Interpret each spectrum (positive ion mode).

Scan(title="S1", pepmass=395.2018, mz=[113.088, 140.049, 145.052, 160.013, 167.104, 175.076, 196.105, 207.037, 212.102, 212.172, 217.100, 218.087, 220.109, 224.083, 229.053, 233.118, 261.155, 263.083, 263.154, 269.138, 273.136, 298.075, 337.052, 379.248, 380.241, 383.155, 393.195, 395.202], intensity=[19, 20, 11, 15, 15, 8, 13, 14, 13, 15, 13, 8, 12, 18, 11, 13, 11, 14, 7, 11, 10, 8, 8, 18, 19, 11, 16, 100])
Ion formula C19H32NaO7+; adduct and structure open. This ion alone may not settle the call. tR 188 s.

Scan(title="S2", pepmass=373.2199, mz=[97.030, 97.087, 109.101, 125.094, 133.100, 135.117, 135.172, 137.092, 140.111, 145.049, 151.149, 173.080, 175.147, 176.119, 177.090, 179.073, 193.156, 211.169, 212.174, 226.082, 247.083, 259.131, 266.112, 279.139, 322.174, 327.231, 356.215, 358.161], intensity=[12, 11, 15, 12, 13, 13, 14, 22, 15, 13, 17, 11, 27, 10, 18, 13, 53, 100, 39, 11, 11, 15, 12, 13, 11, 13, 11, 13], assignment=["C5H5O2+", "", "C8H13+", "", "C10H13+", "C10H15+", "", "", "", "C6H9O4+", "C11H19+", "C8H13O4+", "C13H19+", "", "C11H13O2+", "", "", "C13H23O2+", "", "", "C10H15O7+", "C16H19O3+", "", "", "", "", "", ""])
Ion C19H33O7+, likely [M+H]+ of C19H32O7; structure open. Class: Fatty Acyls. (p = 0.83). tR 188 s.

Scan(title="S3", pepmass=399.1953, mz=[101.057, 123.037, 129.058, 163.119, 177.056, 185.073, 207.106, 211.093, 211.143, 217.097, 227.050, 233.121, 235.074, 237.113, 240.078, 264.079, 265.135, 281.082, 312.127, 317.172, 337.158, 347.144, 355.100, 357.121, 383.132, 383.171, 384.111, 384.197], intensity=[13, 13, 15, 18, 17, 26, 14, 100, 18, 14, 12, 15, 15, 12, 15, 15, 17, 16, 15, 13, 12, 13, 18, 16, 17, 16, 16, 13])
Tentative composition C18H32NaO8+. This ion alone may not settle the call. tR 187 s.

Scan(title="S4", pepmass=258.1312, mz=[84.047, 103.071, 111.043, 111.081, 111.106, 112.081, 130.067, 137.114, 197.082, 207.146, 218.060, 219.011, 225.144, 241.147, 258.134], intensity=[10, 8, 13, 100, 12, 12, 14, 16, 11, 12, 9, 6, 8, 9, 31], assignment=["", "", "C6H7O2+", "C7H11O+", "", "", "C9H8N+", "", "C10H13O4+ (C2H7NO lost)", "", "", "", "", "", "C12H20NO5+ precursor"])
Ion C12H20NO5+, likely [M+H]+ of C12H19NO5; structure open. A better scan would help confirm this. (p = 0.74). tR 188 s.

Scan(title="S5", pepmass=303.1887, mz=[84.044, 85.030, 102.055, 113.056, 129.065, 129.992, 130.049, 131.041, 131.061, 139.110, 147.076, 148.056, 149.090, 156.139, 160.137, 167.109, 171.073, 172.057, 174.144, 193.041, 210.115, 267.159, 268.157, 283.135, 285.179, 286.191, 287.151, 303.192], intensity=[12, 19, 19, 15, 36, 10, 44, 11, 11, 38, 45, 10, 13, 35, 11, 12, 12, 13, 12, 12, 12, 52, 41, 12, 100, 13, 11, 57], assignment=["C4H6NO+", "C4H5O2+", "C4H8NO2+", "", "C5H9N2O2+", "", "C5H8NO3+", "", "C8H7N2+", "C9H15O+", "C5H11N2O3+", "", "", "C9H18NO+", "", "C10H15O2+", "", "", "", "", "C11H16NO3+ (C3H11NO2 lost)", "", "C14H22NO4+ (H2O + NH3 lost)", "", "C14H25N2O4+ (H2O lost)", "", "", "C14H27N2O5+ precursor"])
Tentative composition C14H27N2O5+. Class: Carboxylic acids and derivatives. (p = 0.58). tR 189 s.
Possible structures for C14H26N2O5 [M+H]+ (probability): CCCCCC(C)(O)CC(=O)NC(CCC(N)=O)C(=O)O (0.10) | 3-hydroxynonanoyl glutamine, CCCCCCC(O)CC(=O)NC(CCC(N)=O)C(=O)O (in silico) (0.05) | CC(C)CCCC(O)CC(=O)NC(CCC(N)=O)C(=O)O (in silico) (0.03) | something else (0.82)

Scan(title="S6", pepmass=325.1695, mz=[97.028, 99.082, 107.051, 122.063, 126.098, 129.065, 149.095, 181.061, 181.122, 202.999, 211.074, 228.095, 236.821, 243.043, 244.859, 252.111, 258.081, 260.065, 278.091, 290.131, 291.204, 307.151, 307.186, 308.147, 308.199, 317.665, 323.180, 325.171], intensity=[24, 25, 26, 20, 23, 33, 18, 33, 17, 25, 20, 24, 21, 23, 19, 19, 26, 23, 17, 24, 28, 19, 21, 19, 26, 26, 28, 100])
Tentative composition C14H26N2NaO5+. This ion alone may not settle the call. tR 190 s.

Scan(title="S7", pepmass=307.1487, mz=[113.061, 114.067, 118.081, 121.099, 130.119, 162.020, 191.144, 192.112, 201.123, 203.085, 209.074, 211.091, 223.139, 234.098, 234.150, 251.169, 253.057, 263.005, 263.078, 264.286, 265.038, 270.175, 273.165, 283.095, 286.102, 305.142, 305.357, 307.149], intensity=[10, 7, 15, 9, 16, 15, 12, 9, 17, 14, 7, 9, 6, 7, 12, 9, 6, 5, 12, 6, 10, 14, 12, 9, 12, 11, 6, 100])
Tentative composition C15H24NaO5+. This ion alone may not settle the call. tR 187 s.

Scan(title="S8", pepmass=317.2035, mz=[107.051, 108.050, 130.050, 131.045, 134.067, 141.128, 143.108, 147.073, 150.056, 155.156, 163.050, 169.120, 173.127, 176.113, 178.093, 193.123, 239.128, 253.133, 265.176, 269.118, 299.104, 299.166, 300.131, 300.163, 301.163, 306.091, 313.339, 315.194], intensity=[49, 61, 100, 55, 49, 57, 49, 55, 63, 51, 65, 61, 53, 61, 61, 63, 69, 53, 69, 61, 59, 76, 53, 73, 49, 53, 51, 80], assignment=["C7H7O+", "", "C5H8NO3+", "C4H7N2O3+", "", "C9H17O+", "C8H15O2+", "", "C8H8NO2+", "C9H19N2+", "C8H7N2O2+", "", "C8H17N2O2+", "", "", "C12H17O2+", "C13H19O4+ (C2H10N2O lost)", "", "C11H25N2O5+ (C4H4 lost)", "", "", "", "", "", "", "", "", ""])
Tentative composition C15H29N2O5+. A better scan would help confirm this. (p = 0.67). tR 191 s.

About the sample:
Sample origin: Homo sapiens
Mass spectrometer: maXis
Method: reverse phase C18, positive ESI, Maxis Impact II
Material: skin swab, armpit
Clinical group: healthy
Time: Week 3
Project: Lululemon clothes study
